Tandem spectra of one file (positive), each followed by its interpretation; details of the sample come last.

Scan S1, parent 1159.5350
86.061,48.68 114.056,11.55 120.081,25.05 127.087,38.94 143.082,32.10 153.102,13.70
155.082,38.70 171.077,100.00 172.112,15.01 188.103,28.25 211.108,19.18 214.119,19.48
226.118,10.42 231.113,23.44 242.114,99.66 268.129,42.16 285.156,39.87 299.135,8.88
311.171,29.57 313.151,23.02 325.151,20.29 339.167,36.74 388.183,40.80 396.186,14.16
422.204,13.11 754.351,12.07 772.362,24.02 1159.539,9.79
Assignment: Tentative composition C50H75N14O18+. Eluted at 2.8 min.
Assigned peaks: m/z 86.061 C4H8NO+; m/z 114.056 C5H8NO2+; m/z 120.081 C8H10N+; m/z 127.087 C6H11N2O+; m/z 143.082 C6H11N2O2+; m/z 153.102 C8H13N2O+; m/z 155.082 C7H11N2O2+; m/z 171.077 C7H11N2O3+; m/z 172.112 C12H14N+; m/z 188.103 C7H14N3O3+; m/z 211.108 C10H15N2O3+; m/z 214.119 C9H16N3O3+; m/z 226.118 C10H16N3O3+; m/z 231.113 C13H15N2O2+; m/z 242.114 C10H16N3O4+; m/z 268.129 C12H18N3O4+; m/z 1159.539 C50H75N14O18+ (precursor)

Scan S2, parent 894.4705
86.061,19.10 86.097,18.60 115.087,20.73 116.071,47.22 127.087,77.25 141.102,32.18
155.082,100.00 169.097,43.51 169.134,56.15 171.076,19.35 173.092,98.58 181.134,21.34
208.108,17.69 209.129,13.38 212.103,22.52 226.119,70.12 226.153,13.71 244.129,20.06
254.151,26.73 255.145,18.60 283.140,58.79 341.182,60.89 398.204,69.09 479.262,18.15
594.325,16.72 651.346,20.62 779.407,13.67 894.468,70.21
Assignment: Small ions: 173.092 C7H13N2O3+, 171.076 C7H11N2O3+, 155.082 C7H11N2O2+, 141.102 C7H13N2O+, 127.087 C6H11N2O+, 116.071 C5H10NO2+, 115.087 C5H11N2O+, 86.097 C5H12N+, 86.061 C4H8NO+. Often a marker: 86.097 (leucine or isoleucine immonium); isomers are possible. Eluted at 2.8 min.

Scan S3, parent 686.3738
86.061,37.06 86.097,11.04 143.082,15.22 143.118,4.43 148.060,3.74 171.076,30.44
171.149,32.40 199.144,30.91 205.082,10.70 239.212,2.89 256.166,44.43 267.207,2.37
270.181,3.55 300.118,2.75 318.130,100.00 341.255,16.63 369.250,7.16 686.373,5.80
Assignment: Ion C30H52N7O11+, likely [M+H]+ of C30H51N7O11; structure open. Eluted at 2.8 min.
Assigned peaks: m/z 86.061 C4H8NO+; m/z 86.097 C5H12N+; m/z 143.082 C6H11N2O2+; m/z 143.118 C7H15N2O+; m/z 171.076 C7H11N2O3+; m/z 171.149 C9H19N2O+; m/z 199.144 C10H19N2O2+; m/z 205.082 C7H13N2O5+; m/z 256.166 C12H22N3O3+; m/z 341.255 C17H33N4O3+; m/z 686.373 C30H52N7O11+ (precursor)

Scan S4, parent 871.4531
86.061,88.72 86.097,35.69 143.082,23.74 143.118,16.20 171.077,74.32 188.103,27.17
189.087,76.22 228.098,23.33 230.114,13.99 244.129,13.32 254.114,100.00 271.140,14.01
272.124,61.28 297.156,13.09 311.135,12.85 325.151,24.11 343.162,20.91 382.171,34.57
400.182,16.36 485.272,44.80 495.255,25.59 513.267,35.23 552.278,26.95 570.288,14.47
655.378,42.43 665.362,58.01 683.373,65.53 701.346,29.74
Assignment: Small ions: 171.077 C7H11N2O3+, 143.118 C7H15N2O+, 143.082 C6H11N2O2+, 86.097 C5H12N+, 86.061 C4H8NO+. Often a marker: 86.097 (leucine or isoleucine immonium); isomers are possible. Eluted at 2.9 min.

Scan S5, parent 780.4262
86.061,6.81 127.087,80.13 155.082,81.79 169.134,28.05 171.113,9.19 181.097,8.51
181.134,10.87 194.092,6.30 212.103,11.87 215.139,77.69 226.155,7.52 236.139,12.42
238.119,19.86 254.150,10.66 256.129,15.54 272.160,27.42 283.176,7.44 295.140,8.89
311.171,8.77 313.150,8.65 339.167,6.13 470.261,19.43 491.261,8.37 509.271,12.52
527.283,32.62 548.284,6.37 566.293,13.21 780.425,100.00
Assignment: Ion C35H58N9O11+, likely [M+H]+ of C35H57N9O11; structure open. Eluted at 2.8 min.
Assigned peaks: m/z 86.061 C4H8NO+; m/z 127.087 C6H11N2O+; m/z 155.082 C7H11N2O2+; m/z 169.134 C9H17N2O+; m/z 171.113 C8H15N2O2+; m/z 181.097 C9H13N2O2+; m/z 181.134 C10H17N2O+; m/z 194.092 C9H12N3O2+; m/z 212.103 C9H14N3O3+; m/z 215.139 C10H19N2O3+; m/z 226.155 C11H20N3O2+; m/z 236.139 C12H18N3O2+; m/z 238.119 C11H16N3O3+; m/z 254.150 C12H20N3O3+; m/z 256.129 C11H18N3O4+; m/z 272.160 C12H22N3O4+; m/z 527.283 C23H39N6O8+; m/z 566.293 C25H40N7O8+; m/z 780.425 C35H58N9O11+ (precursor)
Ranked candidates for C35H57N9O11 [M+H]+: CC(C)C(NC(=O)C1CCCN1C(=O)CNC(=O)C(NC(=O)C1CCCN1C(=O)CNC(=O)C(NC(=O)C1CCCN1C(=O)CN)C(C)C)C(C)O)C(=O)O (in silico) 0.21; something else 0.79

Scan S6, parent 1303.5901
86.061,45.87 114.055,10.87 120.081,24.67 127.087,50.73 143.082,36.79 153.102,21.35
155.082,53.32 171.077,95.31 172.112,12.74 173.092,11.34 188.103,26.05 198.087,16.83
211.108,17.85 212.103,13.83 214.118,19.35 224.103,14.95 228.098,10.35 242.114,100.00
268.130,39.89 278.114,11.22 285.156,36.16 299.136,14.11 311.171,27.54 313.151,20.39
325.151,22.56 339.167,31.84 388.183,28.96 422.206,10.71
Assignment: Small ions: 173.092 C7H13N2O3+, 172.112 C12H14N+, 171.077 C7H11N2O3+, 155.082 C7H11N2O2+, 153.102 C8H13N2O+, 143.082 C6H11N2O2+, 127.087 C6H11N2O+, 120.081 C8H10N+, 114.055 C5H8NO2+, 86.061 C4H8NO+. Often a marker: 120.081 (phenylalanine immonium); isomers are possible. Eluted at 2.8 min.

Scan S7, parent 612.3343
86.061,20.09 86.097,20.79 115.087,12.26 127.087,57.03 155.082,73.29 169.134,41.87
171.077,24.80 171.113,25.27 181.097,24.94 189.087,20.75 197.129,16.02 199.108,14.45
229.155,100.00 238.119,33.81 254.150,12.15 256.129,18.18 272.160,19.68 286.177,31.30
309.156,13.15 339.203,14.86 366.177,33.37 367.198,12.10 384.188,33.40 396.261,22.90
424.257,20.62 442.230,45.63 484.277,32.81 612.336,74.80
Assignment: Ion C27H46N7O9+, likely [M+H]+ of C27H45N7O9; structure open. Class: Polypeptides. A better scan would help confirm this. Eluted at 2.7 min.
Assigned peaks: m/z 86.061 C4H8NO+; m/z 86.097 C5H12N+; m/z 115.087 C5H11N2O+; m/z 127.087 C6H11N2O+; m/z 155.082 C7H11N2O2+; m/z 169.134 C9H17N2O+; m/z 171.077 C7H11N2O3+; m/z 171.113 C8H15N2O2+; m/z 181.097 C9H13N2O2+; m/z 189.087 C7H13N2O4+; m/z 197.129 C10H17N2O2+; m/z 199.108 C9H15N2O3+; m/z 229.155 C11H21N2O3+; m/z 238.119 C11H16N3O3+; m/z 254.150 C12H20N3O3+; m/z 256.129 C11H18N3O4+; m/z 272.160 C12H22N3O4+; m/z 384.188 C16H26N5O6+; m/z 442.230 C19H32N5O7+; m/z 484.277 C22H38N5O7+; m/z 612.336 C27H46N7O9+ (precursor)

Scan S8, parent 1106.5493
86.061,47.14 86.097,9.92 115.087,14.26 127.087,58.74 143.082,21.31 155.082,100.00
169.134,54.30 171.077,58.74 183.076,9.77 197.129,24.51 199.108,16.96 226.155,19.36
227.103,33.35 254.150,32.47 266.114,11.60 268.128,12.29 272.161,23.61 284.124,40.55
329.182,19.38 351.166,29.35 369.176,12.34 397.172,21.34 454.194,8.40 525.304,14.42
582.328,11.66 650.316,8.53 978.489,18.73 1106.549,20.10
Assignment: Small ions: 171.077 C7H11N2O3+, 169.134 C9H17N2O+, 155.082 C7H11N2O2+, 143.082 C6H11N2O2+, 127.087 C6H11N2O+, 115.087 C5H11N2O+, 86.097 C5H12N+, 86.061 C4H8NO+. Eluted at 2.8 min.

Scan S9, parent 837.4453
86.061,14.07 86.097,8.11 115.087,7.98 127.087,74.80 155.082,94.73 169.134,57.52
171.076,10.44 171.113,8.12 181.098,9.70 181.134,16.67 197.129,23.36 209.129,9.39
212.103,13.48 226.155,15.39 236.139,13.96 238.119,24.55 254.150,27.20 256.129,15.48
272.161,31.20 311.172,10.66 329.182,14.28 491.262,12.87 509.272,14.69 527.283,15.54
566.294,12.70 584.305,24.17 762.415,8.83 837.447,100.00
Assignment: Small ions: 171.076 C7H11N2O3+, 155.082 C7H11N2O2+, 127.087 C6H11N2O+, 115.087 C5H11N2O+, 86.097 C5H12N+, 86.061 C4H8NO+. Eluted at 2.8 min.

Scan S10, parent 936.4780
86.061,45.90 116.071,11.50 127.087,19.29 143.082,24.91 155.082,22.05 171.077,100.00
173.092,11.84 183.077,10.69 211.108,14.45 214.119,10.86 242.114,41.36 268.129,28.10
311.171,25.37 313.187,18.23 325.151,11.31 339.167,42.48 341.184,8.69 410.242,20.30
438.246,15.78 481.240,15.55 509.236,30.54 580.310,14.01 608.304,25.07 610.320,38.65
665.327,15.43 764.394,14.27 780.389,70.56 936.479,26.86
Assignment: Small ions: 173.092 C7H13N2O3+, 171.077 C7H11N2O3+, 155.082 C7H11N2O2+, 143.082 C6H11N2O2+, 127.087 C6H11N2O+, 116.071 C5H10NO2+, 86.061 C4H8NO+. Eluted at 2.7 min.

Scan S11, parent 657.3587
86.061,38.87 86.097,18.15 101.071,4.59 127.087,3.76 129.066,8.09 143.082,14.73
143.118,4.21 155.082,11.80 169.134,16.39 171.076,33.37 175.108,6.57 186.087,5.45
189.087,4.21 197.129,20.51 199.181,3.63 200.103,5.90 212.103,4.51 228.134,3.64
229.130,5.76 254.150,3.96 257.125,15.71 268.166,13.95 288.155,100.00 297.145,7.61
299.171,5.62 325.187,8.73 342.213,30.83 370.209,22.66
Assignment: Ion C28H49N8O10+, likely [M+H]+ of C28H48N8O10; structure open. Eluted at 2.9 min.
Assigned peaks: m/z 86.061 C4H8NO+; m/z 86.097 C5H12N+; m/z 101.071 C4H9N2O+; m/z 129.066 C5H9N2O2+; m/z 143.082 C6H11N2O2+; m/z 143.118 C7H15N2O+; m/z 155.082 C7H11N2O2+; m/z 169.134 C9H17N2O+; m/z 171.076 C7H11N2O3+; m/z 175.108 C7H15N2O3+; m/z 186.087 C7H12N3O3+; m/z 189.087 C7H13N2O4+; m/z 197.129 C10H17N2O2+; m/z 200.103 C8H14N3O3+; m/z 212.103 C9H14N3O3+; m/z 229.130 C9H17N4O3+; m/z 268.166 C13H22N3O3+; m/z 288.155 C12H22N3O5+; m/z 297.145 C14H21N2O5+

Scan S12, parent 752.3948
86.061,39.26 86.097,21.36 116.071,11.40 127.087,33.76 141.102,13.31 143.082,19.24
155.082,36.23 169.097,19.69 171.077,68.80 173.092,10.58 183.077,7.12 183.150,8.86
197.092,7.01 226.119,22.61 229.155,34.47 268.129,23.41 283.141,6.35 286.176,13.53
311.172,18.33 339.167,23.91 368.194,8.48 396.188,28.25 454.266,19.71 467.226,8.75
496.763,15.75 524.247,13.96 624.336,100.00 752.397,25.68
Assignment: Small ions: 173.092 C7H13N2O3+, 171.077 C7H11N2O3+, 155.082 C7H11N2O2+, 143.082 C6H11N2O2+, 141.102 C7H13N2O+, 127.087 C6H11N2O+, 116.071 C5H10NO2+, 86.097 C5H12N+, 86.061 C4H8NO+. Often a marker: 86.097 (leucine or isoleucine immonium); isomers are possible. Eluted at 2.7 min.

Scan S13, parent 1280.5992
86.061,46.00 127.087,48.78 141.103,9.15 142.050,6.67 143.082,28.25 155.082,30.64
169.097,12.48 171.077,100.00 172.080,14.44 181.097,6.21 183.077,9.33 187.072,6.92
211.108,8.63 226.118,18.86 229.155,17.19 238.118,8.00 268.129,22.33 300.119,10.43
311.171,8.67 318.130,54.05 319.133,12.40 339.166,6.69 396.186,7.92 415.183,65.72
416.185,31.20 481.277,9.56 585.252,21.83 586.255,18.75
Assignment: Small ions: 171.077 C7H11N2O3+, 155.082 C7H11N2O2+, 143.082 C6H11N2O2+, 142.050 C6H8NO3+, 141.103 C7H13N2O+, 127.087 C6H11N2O+, 86.061 C4H8NO+. Eluted at 2.9 min.

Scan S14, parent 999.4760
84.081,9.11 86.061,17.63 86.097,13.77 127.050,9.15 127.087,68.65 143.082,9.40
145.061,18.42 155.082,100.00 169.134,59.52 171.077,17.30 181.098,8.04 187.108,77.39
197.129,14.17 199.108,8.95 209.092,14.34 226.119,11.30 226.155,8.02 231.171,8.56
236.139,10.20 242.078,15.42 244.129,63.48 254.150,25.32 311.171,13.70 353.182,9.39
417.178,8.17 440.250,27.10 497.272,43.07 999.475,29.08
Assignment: Small ions: 171.077 C7H11N2O3+, 155.082 C7H11N2O2+, 145.061 C5H9N2O3+, 143.082 C6H11N2O2+, 127.087 C6H11N2O+, 127.050 C5H7N2O2+, 86.097 C5H12N+, 86.061 C4H8NO+, 84.081 C5H10N+. Eluted at 2.7 min.

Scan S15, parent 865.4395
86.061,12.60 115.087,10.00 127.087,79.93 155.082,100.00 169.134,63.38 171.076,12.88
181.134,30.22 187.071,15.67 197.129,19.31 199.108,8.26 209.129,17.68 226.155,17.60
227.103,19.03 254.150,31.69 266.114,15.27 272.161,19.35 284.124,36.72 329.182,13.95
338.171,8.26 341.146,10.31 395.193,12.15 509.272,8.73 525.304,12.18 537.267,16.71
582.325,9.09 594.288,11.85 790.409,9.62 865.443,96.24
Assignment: Tentative composition C38H61N10O13+. Eluted at 2.8 min.
Assigned peaks: m/z 86.061 C4H8NO+; m/z 115.087 C5H11N2O+; m/z 127.087 C6H11N2O+; m/z 155.082 C7H11N2O2+; m/z 169.134 C9H17N2O+; m/z 171.076 C7H11N2O3+; m/z 181.134 C10H17N2O+; m/z 187.071 C7H11N2O4+; m/z 197.129 C10H17N2O2+; m/z 199.108 C9H15N2O3+; m/z 209.129 C11H17N2O2+; m/z 226.155 C11H20N3O2+; m/z 227.103 C10H15N2O4+; m/z 254.150 C12H20N3O3+; m/z 272.161 C12H22N3O4+; m/z 284.124 C12H18N3O5+; m/z 338.171 C16H24N3O5+; m/z 790.409 C36H56N9O11+ (loss of C2H5NO2); m/z 865.443 C38H61N10O13+ (precursor)

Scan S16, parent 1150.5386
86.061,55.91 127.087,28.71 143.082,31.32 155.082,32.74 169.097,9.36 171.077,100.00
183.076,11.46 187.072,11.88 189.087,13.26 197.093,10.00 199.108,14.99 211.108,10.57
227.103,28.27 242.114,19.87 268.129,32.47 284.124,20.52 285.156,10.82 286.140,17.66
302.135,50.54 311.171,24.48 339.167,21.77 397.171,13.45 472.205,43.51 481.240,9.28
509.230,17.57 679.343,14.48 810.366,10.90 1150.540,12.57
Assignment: Small ions: 171.077 C7H11N2O3+, 169.097 C8H13N2O2+, 155.082 C7H11N2O2+, 143.082 C6H11N2O2+, 127.087 C6H11N2O+, 86.061 C4H8NO+. Eluted at 2.7 min.

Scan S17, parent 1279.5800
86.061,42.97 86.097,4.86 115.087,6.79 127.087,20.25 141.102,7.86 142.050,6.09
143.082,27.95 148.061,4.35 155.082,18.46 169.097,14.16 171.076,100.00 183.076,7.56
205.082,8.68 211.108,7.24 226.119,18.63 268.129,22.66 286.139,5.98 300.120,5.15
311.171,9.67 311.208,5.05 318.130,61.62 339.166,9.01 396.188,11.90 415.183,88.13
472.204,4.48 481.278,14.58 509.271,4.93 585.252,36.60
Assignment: Small ions: 171.076 C7H11N2O3+, 143.082 C6H11N2O2+, 142.050 C6H8NO3+, 141.102 C7H13N2O+, 127.087 C6H11N2O+, 115.087 C5H11N2O+, 86.061 C4H8NO+. Eluted at 2.8 min.

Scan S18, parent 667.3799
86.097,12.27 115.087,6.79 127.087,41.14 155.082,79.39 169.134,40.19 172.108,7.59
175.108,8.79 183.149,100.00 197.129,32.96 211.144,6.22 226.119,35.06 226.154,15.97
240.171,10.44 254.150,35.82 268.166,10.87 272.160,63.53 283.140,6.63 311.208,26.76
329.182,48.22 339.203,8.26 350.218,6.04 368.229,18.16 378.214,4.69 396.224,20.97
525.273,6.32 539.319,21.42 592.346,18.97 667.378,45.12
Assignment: Ion C30H51N8O9+, likely [M+H]+ of C30H50N8O9; structure open. Class: Polypeptides. Eluted at 2.8 min.
Assigned peaks: m/z 86.097 C5H12N+; m/z 115.087 C5H11N2O+; m/z 127.087 C6H11N2O+; m/z 155.082 C7H11N2O2+; m/z 169.134 C9H17N2O+; m/z 172.108 C7H14N3O2+; m/z 175.108 C7H15N2O3+; m/z 183.149 C10H19N2O+; m/z 197.129 C10H17N2O2+; m/z 211.144 C11H19N2O2+; m/z 226.119 C10H16N3O3+; m/z 226.154 C9H18N6O+•; m/z 240.171 C12H22N3O2+; m/z 254.150 C12H20N3O3+; m/z 268.166 C13H22N3O3+; m/z 272.160 C12H22N3O4+; m/z 525.273 C28H37N4O6+; m/z 539.319 C25H43N6O7+; m/z 592.346 C28H46N7O7+ (loss of C2H5NO2); m/z 667.378 C30H51N8O9+ (precursor)

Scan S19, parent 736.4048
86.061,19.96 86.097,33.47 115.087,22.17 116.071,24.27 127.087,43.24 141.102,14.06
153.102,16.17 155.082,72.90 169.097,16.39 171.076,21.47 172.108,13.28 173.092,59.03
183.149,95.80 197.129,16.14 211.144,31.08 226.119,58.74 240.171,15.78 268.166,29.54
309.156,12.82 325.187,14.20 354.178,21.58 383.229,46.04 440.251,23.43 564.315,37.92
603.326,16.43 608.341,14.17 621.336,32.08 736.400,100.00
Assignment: Small ions: 173.092 C7H13N2O3+, 172.108 C7H14N3O2+, 171.076 C7H11N2O3+, 155.082 C7H11N2O2+, 153.102 C8H13N2O+, 127.087 C6H11N2O+, 116.071 C5H10NO2+, 115.087 C5H11N2O+, 86.097 C5H12N+, 86.061 C4H8NO+. Often a marker: 86.097 (leucine or isoleucine immonium); isomers are possible. Tentative formulas, best first: C34H62N3O12S+ 0.13. Eluted at 2.8 min.

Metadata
Instrument: Q Exactive
Method: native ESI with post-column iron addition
Medium: iron-free medium
Run type: medium control
Extract: PPL SPE, acidified to pH 2
Study: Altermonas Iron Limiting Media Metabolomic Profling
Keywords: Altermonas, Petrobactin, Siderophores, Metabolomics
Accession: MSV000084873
